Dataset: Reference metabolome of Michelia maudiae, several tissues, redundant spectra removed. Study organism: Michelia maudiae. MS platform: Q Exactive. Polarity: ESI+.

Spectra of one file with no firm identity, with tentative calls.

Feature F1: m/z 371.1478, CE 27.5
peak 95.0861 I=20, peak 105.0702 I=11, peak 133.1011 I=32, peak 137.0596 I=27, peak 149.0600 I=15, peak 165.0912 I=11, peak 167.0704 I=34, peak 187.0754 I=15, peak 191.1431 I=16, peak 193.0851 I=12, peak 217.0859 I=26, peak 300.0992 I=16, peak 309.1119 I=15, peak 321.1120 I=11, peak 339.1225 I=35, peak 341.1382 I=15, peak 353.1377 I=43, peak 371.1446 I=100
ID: Precursor loses H2O to 353.1377, CH2O to 341.1382, CH4O to 339.1225. Ranked ion formulas (unconfirmed): C21H23O6+ (score 0.83, explains 92%); C15H24N4O5P+ (score 0.09, explains 100%). If C21H23O6+: fragments: 353.1377 C21H21O5+, 341.1382 C20H21O5+, 339.1225 C20H19O5+, 321.1120 C20H17O4+, 309.1119 C19H17O4+, 217.0859 C13H13O3+, 191.1431 C13H19O+, 187.0754 C12H11O2+, 167.0704 C9H11O3+, 165.0912 C10H13O2+, 149.0600 C9H9O2+, 137.0596 C8H9O2+, 133.1011 C10H13+, 105.0702 C8H9+, 95.0861 C7H11+. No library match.

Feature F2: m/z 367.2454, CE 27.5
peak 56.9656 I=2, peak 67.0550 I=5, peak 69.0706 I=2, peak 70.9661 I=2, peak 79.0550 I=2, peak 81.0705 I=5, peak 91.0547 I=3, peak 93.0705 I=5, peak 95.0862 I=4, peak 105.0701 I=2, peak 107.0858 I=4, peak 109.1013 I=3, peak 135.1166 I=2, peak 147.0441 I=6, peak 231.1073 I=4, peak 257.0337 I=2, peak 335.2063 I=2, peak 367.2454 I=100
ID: By mass alone: 135.1166 C10H15+, 109.1013 C8H13+, 107.0858 C8H11+, 105.0701 C8H9+, 95.0862 C7H11+, 93.0705 C7H9+, 91.0547 C7H7+, 81.0705 C6H9+. Commonly read as 91.0547 (benzyl or tropylium), though other structures fit. Ranked ion formulas (unconfirmed): C19H36NaO5+ (score 0.11, explains 55%). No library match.

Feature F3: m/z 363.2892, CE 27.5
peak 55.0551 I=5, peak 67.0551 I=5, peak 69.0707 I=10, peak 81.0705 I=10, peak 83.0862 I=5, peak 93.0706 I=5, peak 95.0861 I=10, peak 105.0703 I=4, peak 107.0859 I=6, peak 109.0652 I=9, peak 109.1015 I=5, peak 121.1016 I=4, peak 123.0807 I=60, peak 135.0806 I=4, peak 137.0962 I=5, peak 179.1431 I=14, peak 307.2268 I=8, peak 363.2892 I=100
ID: Tentatively methyl 11-(3,4-dimethyl-5-pentylfuran-2-yl)undec-10-enoate, CCCCCc1oc(C=CCCCCCCCCC(=O)OC)c(C)c1C or a related isomer (C23H38O3, [M+H]+). Likely class: Fatty Acyls.
Peak formulas, by exact mass: m/z 55.0551 C4H7+; m/z 67.0551 C5H7+; m/z 69.0707 C5H9+; m/z 81.0705 C6H9+; m/z 83.0862 C6H11+; m/z 93.0706 C7H9+; m/z 95.0861 C7H11+; m/z 105.0703 C8H9+; m/z 107.0859 C8H11+; m/z 109.0652 C7H9O+; m/z 109.1015 C8H13+; m/z 121.1016 C9H13+; m/z 123.0807 C8H11O+; m/z 135.0806 C9H11O+; m/z 137.0962 C9H13O+; m/z 179.1431 C12H19O+; m/z 307.2268 C19H31O3+; m/z 363.2892 C23H39O3+ (precursor)
Ranked candidates for C23H38O3 [M+H]+: methyl 11-(3,4-dimethyl-5-pentylfuran-2-yl)undec-10-enoate, CCCCCc1oc(C=CCCCCCCCCC(=O)OC)c(C)c1C, p=0.54; not listed, p=0.46

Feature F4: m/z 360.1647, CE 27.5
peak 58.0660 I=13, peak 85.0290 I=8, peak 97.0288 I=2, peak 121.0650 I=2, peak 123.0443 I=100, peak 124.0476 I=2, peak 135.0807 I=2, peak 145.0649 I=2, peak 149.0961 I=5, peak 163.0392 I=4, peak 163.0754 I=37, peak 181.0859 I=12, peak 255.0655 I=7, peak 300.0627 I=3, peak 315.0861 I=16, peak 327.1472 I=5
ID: Tentatively CC(=O)CCc1ccc(OC2OC(CO)C(O)C(O)C2O)c(O)c1 or a related isomer (C16H22O8, [M+NH4]+). Likely class: Organooxygen compounds.
Peak formulas, by exact mass: m/z 85.0290 C4H5O2+; m/z 123.0443 C7H7O2+; m/z 149.0961 C10H13O+; m/z 163.0754 C10H11O2+; m/z 181.0859 C10H13O3+
Ranked candidates for C16H22O8 [M+NH4]+: Myzodendrone, CC(=O)CCc1ccc(O)c(OC2OC(CO)C(O)C(O)C2O)c1, p=0.16; CC(=O)CCc1ccc(OC2OC(CO)C(O)C(O)C2O)c(O)c1, p=0.08; not listed, p=0.76

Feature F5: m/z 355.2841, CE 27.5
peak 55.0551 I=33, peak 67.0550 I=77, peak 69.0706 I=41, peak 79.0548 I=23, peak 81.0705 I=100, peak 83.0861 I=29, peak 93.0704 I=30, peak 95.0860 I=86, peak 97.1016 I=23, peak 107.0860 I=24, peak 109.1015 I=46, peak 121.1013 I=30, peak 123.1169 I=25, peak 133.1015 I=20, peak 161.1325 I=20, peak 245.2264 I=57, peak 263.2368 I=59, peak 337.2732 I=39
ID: C21H39O4+; most likely C21H38O4 as [M+H]+. No structure assigned.
Peak formulas, by exact mass: m/z 55.0551 C4H7+; m/z 67.0550 C5H7+; m/z 69.0706 C5H9+; m/z 79.0548 C6H7+; m/z 81.0705 C6H9+; m/z 83.0861 C6H11+; m/z 93.0704 C7H9+; m/z 95.0860 C7H11+; m/z 97.1016 C7H13+; m/z 107.0860 C8H11+; m/z 109.1015 C8H13+; m/z 121.1013 C9H13+; m/z 123.1169 C9H15+; m/z 133.1015 C10H13+; m/z 161.1325 C12H17+; m/z 245.2264 C18H29+; m/z 263.2368 C18H31O+; m/z 337.2732 C21H37O3+

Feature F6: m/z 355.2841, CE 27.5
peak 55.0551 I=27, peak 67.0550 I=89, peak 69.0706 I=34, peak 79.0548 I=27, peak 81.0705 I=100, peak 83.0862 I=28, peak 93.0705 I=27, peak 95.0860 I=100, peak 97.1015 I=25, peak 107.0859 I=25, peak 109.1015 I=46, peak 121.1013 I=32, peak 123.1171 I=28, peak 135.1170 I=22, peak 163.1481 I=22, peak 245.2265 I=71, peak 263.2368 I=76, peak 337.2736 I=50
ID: C21H39O4+; most likely C21H38O4 as [M+H]+. No structure assigned.
Peak formulas, by exact mass: m/z 55.0551 C4H7+; m/z 67.0550 C5H7+; m/z 69.0706 C5H9+; m/z 79.0548 C6H7+; m/z 81.0705 C6H9+; m/z 83.0862 C6H11+; m/z 93.0705 C7H9+; m/z 95.0860 C7H11+; m/z 97.1015 C7H13+; m/z 107.0859 C8H11+; m/z 109.1015 C8H13+; m/z 121.1013 C9H13+; m/z 123.1171 C9H15+; m/z 135.1170 C10H15+; m/z 163.1481 C12H19+; m/z 245.2265 C18H29+; m/z 263.2368 C18H31O+; m/z 337.2736 C21H37O3+

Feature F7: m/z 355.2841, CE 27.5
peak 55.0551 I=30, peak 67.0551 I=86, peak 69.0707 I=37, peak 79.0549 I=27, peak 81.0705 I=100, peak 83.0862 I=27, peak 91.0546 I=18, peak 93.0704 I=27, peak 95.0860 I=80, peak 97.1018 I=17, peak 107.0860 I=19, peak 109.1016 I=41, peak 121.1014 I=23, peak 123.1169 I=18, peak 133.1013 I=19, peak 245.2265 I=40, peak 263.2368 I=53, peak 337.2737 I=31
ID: C21H39O4+; most likely C21H38O4 as [M+H]+. No structure assigned.
Peak formulas, by exact mass: m/z 55.0551 C4H7+; m/z 67.0551 C5H7+; m/z 69.0707 C5H9+; m/z 79.0549 C6H7+; m/z 81.0705 C6H9+; m/z 83.0862 C6H11+; m/z 91.0546 C7H7+; m/z 93.0704 C7H9+; m/z 95.0860 C7H11+; m/z 97.1018 C7H13+; m/z 107.0860 C8H11+; m/z 109.1016 C8H13+; m/z 121.1014 C9H13+; m/z 123.1169 C9H15+; m/z 133.1013 C10H13+; m/z 245.2265 C18H29+; m/z 263.2368 C18H31O+; m/z 337.2737 C21H37O3+

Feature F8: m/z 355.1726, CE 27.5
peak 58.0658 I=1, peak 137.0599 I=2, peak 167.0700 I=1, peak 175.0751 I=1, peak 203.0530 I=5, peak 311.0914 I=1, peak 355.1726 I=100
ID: Tentative composition C16H28NaO7+.
Peak formulas, by exact mass: m/z 137.0599 C8H9O2+; m/z 167.0700 C9H11O3+; m/z 175.0751 C11H11O2+; m/z 203.0530 C6H12NaO6+; m/z 355.1726 C16H28NaO7+ (precursor)
Ranked candidates for C16H28O7 [M+Na]+: CC(C)C1(OC2OC(CO)C(O)C(O)C2O)CC=C(CO)CC1, p=0.11; p-Menth-1-ene-4,6-diol 4-glucoside, CC1=CCC(OC2OC(CO)C(O)C(O)C2O)(C(C)C)CC1O, p=0.06; 7-Hydroxyterpineol 8-glucoside, CC(C)(OC1OC(CO)C(O)C(O)C1O)C1CC=C(CO)CC1, p=0.03; not listed, p=0.80

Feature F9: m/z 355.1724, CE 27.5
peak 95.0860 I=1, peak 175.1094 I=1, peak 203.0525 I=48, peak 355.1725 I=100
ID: C16H28NaO7+; most likely C16H28O7 as [M+Na]+. No structure assigned.
Peak formulas, by exact mass: m/z 203.0525 C6H12NaO6+; m/z 355.1725 C16H28NaO7+ (precursor)
Ranked candidates for C16H28O7 [M+Na]+: p-Menth-1-ene-4,6-diol 4-glucoside, CC1=CCC(OC2OC(CO)C(O)C(O)C2O)(C(C)C)CC1O, p=0.12; CC(C)C1(OC2OC(CO)C(O)C(O)C2O)CC=C(CO)CC1, p=0.07; 6Z-8-Hydroxygeraniol 8-O-glucoside, CC(=CCCC(C)=CCOC1OC(CO)C(O)C(O)C1O)CO, p=0.05; not listed, p=0.76

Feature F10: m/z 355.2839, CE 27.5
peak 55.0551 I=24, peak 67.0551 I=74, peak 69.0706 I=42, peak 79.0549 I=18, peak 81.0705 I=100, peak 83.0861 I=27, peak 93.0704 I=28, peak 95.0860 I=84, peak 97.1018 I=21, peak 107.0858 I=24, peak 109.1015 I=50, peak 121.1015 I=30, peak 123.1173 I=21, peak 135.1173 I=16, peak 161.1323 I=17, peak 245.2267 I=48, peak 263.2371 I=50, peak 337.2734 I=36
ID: C21H39O4+; most likely C21H38O4 as [M+H]+. No structure assigned.
Peak formulas, by exact mass: m/z 55.0551 C4H7+; m/z 67.0551 C5H7+; m/z 69.0706 C5H9+; m/z 79.0549 C6H7+; m/z 81.0705 C6H9+; m/z 83.0861 C6H11+; m/z 93.0704 C7H9+; m/z 95.0860 C7H11+; m/z 97.1018 C7H13+; m/z 107.0858 C8H11+; m/z 109.1015 C8H13+; m/z 121.1015 C9H13+; m/z 123.1173 C9H15+; m/z 135.1173 C10H15+; m/z 161.1323 C12H17+; m/z 245.2267 C18H29+; m/z 263.2371 C18H31O+; m/z 337.2734 C21H37O3+

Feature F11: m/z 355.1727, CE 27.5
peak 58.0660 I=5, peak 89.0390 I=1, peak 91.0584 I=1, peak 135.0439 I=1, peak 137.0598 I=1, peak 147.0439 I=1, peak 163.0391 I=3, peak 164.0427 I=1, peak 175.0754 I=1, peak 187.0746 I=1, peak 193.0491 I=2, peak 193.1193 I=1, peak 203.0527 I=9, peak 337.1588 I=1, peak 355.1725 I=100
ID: C16H28NaO7+; most likely C16H28O7 as [M+Na]+. No structure assigned.
Peak formulas, by exact mass: m/z 89.0390 C7H5+; m/z 135.0439 C8H7O2+; m/z 137.0598 C8H9O2+; m/z 147.0439 C9H7O2+; m/z 163.0391 C9H7O3+; m/z 175.0754 C11H11O2+; m/z 193.0491 C10H9O4+; m/z 193.1193 C10H18NaO2+; m/z 203.0527 C6H12NaO6+; m/z 355.1725 C16H28NaO7+ (precursor)
Ranked candidates for C16H28O7 [M+Na]+: CC(C)C1(OC2OC(CO)C(O)C(O)C2O)CC=C(CO)CC1, p=0.20; not listed, p=0.80

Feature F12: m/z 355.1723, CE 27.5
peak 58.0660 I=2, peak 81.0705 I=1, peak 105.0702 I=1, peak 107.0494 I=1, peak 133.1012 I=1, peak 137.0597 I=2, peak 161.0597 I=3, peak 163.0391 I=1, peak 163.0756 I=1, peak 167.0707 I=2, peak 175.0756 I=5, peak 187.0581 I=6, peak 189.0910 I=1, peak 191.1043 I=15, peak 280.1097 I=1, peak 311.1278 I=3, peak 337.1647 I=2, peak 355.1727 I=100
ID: Tentative composition C16H28NaO7+.
Peak formulas, by exact mass: m/z 81.0705 C6H9+; m/z 105.0702 C8H9+; m/z 107.0494 C7H7O+; m/z 133.1012 C10H13+; m/z 137.0597 C8H9O2+; m/z 161.0597 C10H9O2+; m/z 163.0391 C9H7O3+; m/z 163.0756 C10H11O2+; m/z 167.0707 C9H11O3+; m/z 175.0756 C11H11O2+; m/z 187.0581 C6H12NaO5+; m/z 189.0910 C12H13O2+; m/z 191.1043 C10H16NaO2+; m/z 355.1727 C16H28NaO7+ (precursor)

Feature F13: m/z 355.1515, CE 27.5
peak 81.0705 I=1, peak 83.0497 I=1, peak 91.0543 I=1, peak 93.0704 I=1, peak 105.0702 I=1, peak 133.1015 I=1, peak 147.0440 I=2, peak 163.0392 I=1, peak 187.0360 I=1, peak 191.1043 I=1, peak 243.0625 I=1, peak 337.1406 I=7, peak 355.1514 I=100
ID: Tentative composition C19H24NaO5+.
Peak formulas, by exact mass: m/z 81.0705 C6H9+; m/z 83.0497 C5H7O+; m/z 91.0543 C7H7+; m/z 93.0704 C7H9+; m/z 105.0702 C8H9+; m/z 133.1015 C10H13+; m/z 147.0440 C9H7O2+; m/z 163.0392 C9H7O3+; m/z 187.0360 C9H8NaO3+; m/z 191.1043 C10H16NaO2+; m/z 243.0625 C12H12NaO4+; m/z 337.1406 C19H22NaO4+; m/z 355.1514 C19H24NaO5+ (precursor)

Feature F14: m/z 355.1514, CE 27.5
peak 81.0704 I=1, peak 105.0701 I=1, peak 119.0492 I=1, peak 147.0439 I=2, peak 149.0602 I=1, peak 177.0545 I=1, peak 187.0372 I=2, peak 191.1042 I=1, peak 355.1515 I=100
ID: C19H24NaO5+; most likely C19H24O5 as [M+Na]+. No structure assigned. Likely class: Cinnamic acids and derivatives.
Peak formulas, by exact mass: m/z 81.0704 C6H9+; m/z 105.0701 C8H9+; m/z 119.0492 C8H7O+; m/z 147.0439 C9H7O2+; m/z 149.0602 C9H9O2+; m/z 177.0545 C10H9O3+; m/z 187.0372 C9H8NaO3+; m/z 191.1042 C10H16NaO2+; m/z 355.1515 C19H24NaO5+ (precursor)

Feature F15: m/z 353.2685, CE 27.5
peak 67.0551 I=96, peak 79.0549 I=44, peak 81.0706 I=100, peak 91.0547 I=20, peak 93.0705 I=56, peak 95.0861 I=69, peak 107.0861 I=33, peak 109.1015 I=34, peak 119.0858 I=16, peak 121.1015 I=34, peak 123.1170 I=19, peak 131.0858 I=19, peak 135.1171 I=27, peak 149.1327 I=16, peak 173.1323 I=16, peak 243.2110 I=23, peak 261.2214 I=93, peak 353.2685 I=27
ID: Tentatively the lipid MG 18:3 (C21H36O4, [M+H]+).
Peak formulas, by exact mass: m/z 67.0551 C5H7+; m/z 79.0549 C6H7+; m/z 81.0706 C6H9+; m/z 91.0547 C7H7+; m/z 93.0705 C7H9+; m/z 95.0861 C7H11+; m/z 107.0861 C8H11+; m/z 109.1015 C8H13+; m/z 119.0858 C9H11+; m/z 121.1015 C9H13+; m/z 123.1170 C9H15+; m/z 131.0858 C10H11+; m/z 135.1171 C10H15+; m/z 149.1327 C11H17+; m/z 173.1323 C13H17+; m/z 243.2110 C18H27+; m/z 261.2214 C18H29O+; m/z 353.2685 C21H37O4+ (precursor)

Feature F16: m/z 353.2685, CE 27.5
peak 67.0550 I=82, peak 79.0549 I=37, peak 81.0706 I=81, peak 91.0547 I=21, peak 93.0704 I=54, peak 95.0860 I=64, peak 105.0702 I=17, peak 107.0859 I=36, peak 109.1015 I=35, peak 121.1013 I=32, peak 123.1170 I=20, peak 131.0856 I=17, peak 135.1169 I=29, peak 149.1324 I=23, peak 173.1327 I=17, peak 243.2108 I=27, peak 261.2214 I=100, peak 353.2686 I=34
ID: Tentatively the lipid MG 18:3 (C21H36O4, [M+H]+).
Peak formulas, by exact mass: m/z 67.0550 C5H7+; m/z 79.0549 C6H7+; m/z 81.0706 C6H9+; m/z 91.0547 C7H7+; m/z 93.0704 C7H9+; m/z 95.0860 C7H11+; m/z 105.0702 C8H9+; m/z 107.0859 C8H11+; m/z 109.1015 C8H13+; m/z 121.1013 C9H13+; m/z 123.1170 C9H15+; m/z 131.0856 C10H11+; m/z 135.1169 C10H15+; m/z 149.1324 C11H17+; m/z 173.1327 C13H17+; m/z 243.2108 C18H27+; m/z 261.2214 C18H29O+; m/z 353.2686 C21H37O4+ (precursor)

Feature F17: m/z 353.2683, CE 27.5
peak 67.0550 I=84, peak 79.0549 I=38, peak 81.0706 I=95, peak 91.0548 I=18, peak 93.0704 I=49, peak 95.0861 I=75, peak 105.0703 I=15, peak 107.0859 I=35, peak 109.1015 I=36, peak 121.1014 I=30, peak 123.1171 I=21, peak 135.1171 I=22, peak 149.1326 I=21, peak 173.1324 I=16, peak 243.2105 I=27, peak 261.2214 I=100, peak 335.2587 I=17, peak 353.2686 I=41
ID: Tentatively the lipid MG 18:3 (C21H36O4, [M+H]+).
Peak formulas, by exact mass: m/z 67.0550 C5H7+; m/z 79.0549 C6H7+; m/z 81.0706 C6H9+; m/z 91.0548 C7H7+; m/z 93.0704 C7H9+; m/z 95.0861 C7H11+; m/z 105.0703 C8H9+; m/z 107.0859 C8H11+; m/z 109.1015 C8H13+; m/z 121.1014 C9H13+; m/z 123.1171 C9H15+; m/z 135.1171 C10H15+; m/z 149.1326 C11H17+; m/z 173.1324 C13H17+; m/z 243.2105 C18H27+; m/z 261.2214 C18H29O+; m/z 335.2587 C21H35O3+; m/z 353.2686 C21H37O4+ (precursor)

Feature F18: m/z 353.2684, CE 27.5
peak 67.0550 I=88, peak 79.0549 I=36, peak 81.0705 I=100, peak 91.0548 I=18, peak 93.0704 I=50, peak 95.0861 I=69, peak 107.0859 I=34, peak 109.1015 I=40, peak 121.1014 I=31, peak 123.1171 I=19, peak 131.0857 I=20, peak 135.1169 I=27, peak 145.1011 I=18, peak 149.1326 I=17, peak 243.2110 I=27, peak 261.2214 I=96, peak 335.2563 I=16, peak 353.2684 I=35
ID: Tentatively the lipid MG 18:3 (C21H36O4, [M+H]+).
Peak formulas, by exact mass: m/z 67.0550 C5H7+; m/z 79.0549 C6H7+; m/z 81.0705 C6H9+; m/z 91.0548 C7H7+; m/z 93.0704 C7H9+; m/z 95.0861 C7H11+; m/z 107.0859 C8H11+; m/z 109.1015 C8H13+; m/z 121.1014 C9H13+; m/z 123.1171 C9H15+; m/z 131.0857 C10H11+; m/z 135.1169 C10H15+; m/z 145.1011 C11H13+; m/z 149.1326 C11H17+; m/z 243.2110 C18H27+; m/z 261.2214 C18H29O+; m/z 353.2684 C21H37O4+ (precursor)

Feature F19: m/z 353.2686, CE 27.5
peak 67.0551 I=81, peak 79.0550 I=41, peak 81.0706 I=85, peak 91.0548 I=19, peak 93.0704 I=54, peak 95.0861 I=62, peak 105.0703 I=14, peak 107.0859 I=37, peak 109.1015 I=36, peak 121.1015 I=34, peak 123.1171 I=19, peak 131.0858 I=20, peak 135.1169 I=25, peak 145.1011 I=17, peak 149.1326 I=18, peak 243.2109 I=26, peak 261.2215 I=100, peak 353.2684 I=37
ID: Tentatively the lipid MG 18:3 (C21H36O4, [M+H]+).
Peak formulas, by exact mass: m/z 67.0551 C5H7+; m/z 79.0550 C6H7+; m/z 81.0706 C6H9+; m/z 91.0548 C7H7+; m/z 93.0704 C7H9+; m/z 95.0861 C7H11+; m/z 105.0703 C8H9+; m/z 107.0859 C8H11+; m/z 109.1015 C8H13+; m/z 121.1015 C9H13+; m/z 123.1171 C9H15+; m/z 131.0858 C10H11+; m/z 135.1169 C10H15+; m/z 145.1011 C11H13+; m/z 149.1326 C11H17+; m/z 243.2109 C18H27+; m/z 261.2215 C18H29O+; m/z 353.2684 C21H37O4+ (precursor)

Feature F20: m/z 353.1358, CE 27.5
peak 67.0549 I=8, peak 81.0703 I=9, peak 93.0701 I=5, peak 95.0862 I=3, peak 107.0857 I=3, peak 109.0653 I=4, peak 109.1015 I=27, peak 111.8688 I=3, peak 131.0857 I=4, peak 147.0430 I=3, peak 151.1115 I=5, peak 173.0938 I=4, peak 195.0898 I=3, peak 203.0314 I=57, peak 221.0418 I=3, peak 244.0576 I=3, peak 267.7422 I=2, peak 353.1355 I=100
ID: By mass alone: 131.0857 C10H11+, 109.1015 C8H13+, 109.0653 C7H9O+, 107.0857 C8H11+, 95.0862 C7H11+, 93.0701 C7H9+, 81.0703 C6H9+, 67.0549 C5H7+. Ranked ion formulas (unconfirmed): C19H22NaO5+ (score 0.17, explains 80%). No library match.

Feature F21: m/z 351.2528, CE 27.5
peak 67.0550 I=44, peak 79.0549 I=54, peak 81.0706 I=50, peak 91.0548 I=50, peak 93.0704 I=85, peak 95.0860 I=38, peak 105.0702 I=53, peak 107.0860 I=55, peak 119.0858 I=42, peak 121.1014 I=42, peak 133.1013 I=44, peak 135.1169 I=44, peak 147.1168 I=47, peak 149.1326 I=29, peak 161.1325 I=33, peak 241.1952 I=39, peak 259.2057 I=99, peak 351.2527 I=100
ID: C21H35O4+; most likely C21H34O4 as [M+H]+. No structure assigned.
Peak formulas, by exact mass: m/z 67.0550 C5H7+; m/z 79.0549 C6H7+; m/z 81.0706 C6H9+; m/z 91.0548 C7H7+; m/z 93.0704 C7H9+; m/z 95.0860 C7H11+; m/z 105.0702 C8H9+; m/z 107.0860 C8H11+; m/z 119.0858 C9H11+; m/z 121.1014 C9H13+; m/z 133.1013 C10H13+; m/z 135.1169 C10H15+; m/z 147.1168 C11H15+; m/z 149.1326 C11H17+; m/z 161.1325 C12H17+; m/z 241.1952 C18H25+; m/z 259.2057 C18H27O+; m/z 351.2527 C21H35O4+ (precursor)

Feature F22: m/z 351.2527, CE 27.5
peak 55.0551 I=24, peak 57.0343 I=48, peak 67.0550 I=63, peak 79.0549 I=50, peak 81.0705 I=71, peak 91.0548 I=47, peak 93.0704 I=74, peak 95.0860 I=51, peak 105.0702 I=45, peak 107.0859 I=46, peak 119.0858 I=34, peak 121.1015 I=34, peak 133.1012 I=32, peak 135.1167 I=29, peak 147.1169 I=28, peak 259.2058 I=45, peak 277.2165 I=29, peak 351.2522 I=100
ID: Tentatively the lipid MG 18:3;O (C21H36O5, [M+H-H2O]+).
Peak formulas, by exact mass: m/z 55.0551 C4H7+; m/z 57.0343 C3H5O+; m/z 67.0550 C5H7+; m/z 79.0549 C6H7+; m/z 81.0705 C6H9+; m/z 91.0548 C7H7+; m/z 93.0704 C7H9+; m/z 95.0860 C7H11+; m/z 105.0702 C8H9+; m/z 107.0859 C8H11+; m/z 119.0858 C9H11+; m/z 121.1015 C9H13+; m/z 133.1012 C10H13+; m/z 135.1167 C10H15+; m/z 147.1169 C11H15+; m/z 259.2058 C18H27O+; m/z 277.2165 C18H29O2+; m/z 351.2522 C21H35O4+ (precursor)

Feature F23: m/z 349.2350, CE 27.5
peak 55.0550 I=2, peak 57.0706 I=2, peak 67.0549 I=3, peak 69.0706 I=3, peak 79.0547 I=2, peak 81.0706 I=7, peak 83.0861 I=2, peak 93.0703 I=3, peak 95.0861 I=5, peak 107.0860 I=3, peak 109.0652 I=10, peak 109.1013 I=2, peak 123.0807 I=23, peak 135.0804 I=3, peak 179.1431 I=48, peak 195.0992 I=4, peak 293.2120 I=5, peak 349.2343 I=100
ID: Tentative composition C19H34NaO4+.
Peak formulas, by exact mass: m/z 57.0706 C4H9+; m/z 67.0549 C5H7+; m/z 69.0706 C5H9+; m/z 81.0706 C6H9+; m/z 93.0703 C7H9+; m/z 95.0861 C7H11+; m/z 107.0860 C8H11+; m/z 109.0652 C7H9O+; m/z 109.1013 C8H13+; m/z 123.0807 C8H11O+; m/z 135.0804 C9H11O+; m/z 179.1431 C12H19O+; m/z 195.0992 C9H16NaO3+; m/z 293.2120 C18H29O3+; m/z 349.2343 C19H34NaO4+ (precursor)

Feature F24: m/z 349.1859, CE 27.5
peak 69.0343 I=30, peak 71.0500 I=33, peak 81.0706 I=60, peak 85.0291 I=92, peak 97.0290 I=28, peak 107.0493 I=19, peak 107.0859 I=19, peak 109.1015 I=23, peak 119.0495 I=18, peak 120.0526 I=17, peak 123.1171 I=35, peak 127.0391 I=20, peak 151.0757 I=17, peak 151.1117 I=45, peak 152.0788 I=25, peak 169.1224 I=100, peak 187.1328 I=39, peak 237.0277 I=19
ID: C16H29O8+; most likely C16H28O8 as [M+H]+. No structure assigned.
Peak formulas, by exact mass: m/z 69.0343 C4H5O+; m/z 71.0500 C4H7O+; m/z 81.0706 C6H9+; m/z 85.0291 C4H5O2+; m/z 97.0290 C5H5O2+; m/z 107.0493 C7H7O+; m/z 107.0859 C8H11+; m/z 109.1015 C8H13+; m/z 119.0495 C8H7O+; m/z 123.1171 C9H15+; m/z 127.0391 C6H7O3+; m/z 151.0757 C9H11O2+; m/z 151.1117 C10H15O+; m/z 169.1224 C10H17O2+; m/z 187.1328 C10H19O3+

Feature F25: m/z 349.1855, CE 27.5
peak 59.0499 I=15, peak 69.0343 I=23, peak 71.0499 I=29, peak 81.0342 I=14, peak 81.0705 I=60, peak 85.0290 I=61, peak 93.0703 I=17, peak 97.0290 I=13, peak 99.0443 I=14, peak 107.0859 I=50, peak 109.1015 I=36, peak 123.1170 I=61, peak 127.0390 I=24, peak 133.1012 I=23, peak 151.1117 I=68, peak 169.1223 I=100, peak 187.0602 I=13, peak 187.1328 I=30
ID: C16H29O8+; most likely C16H28O8 as [M+H]+. No structure assigned.
Peak formulas, by exact mass: m/z 59.0499 C3H7O+; m/z 69.0343 C4H5O+; m/z 71.0499 C4H7O+; m/z 81.0342 C5H5O+; m/z 81.0705 C6H9+; m/z 85.0290 C4H5O2+; m/z 93.0703 C7H9+; m/z 97.0290 C5H5O2+; m/z 99.0443 C5H7O2+; m/z 107.0859 C8H11+; m/z 109.1015 C8H13+; m/z 123.1170 C9H15+; m/z 127.0390 C6H7O3+; m/z 133.1012 C10H13+; m/z 151.1117 C10H15O+; m/z 169.1223 C10H17O2+; m/z 187.0602 C8H11O5+; m/z 187.1328 C10H19O3+
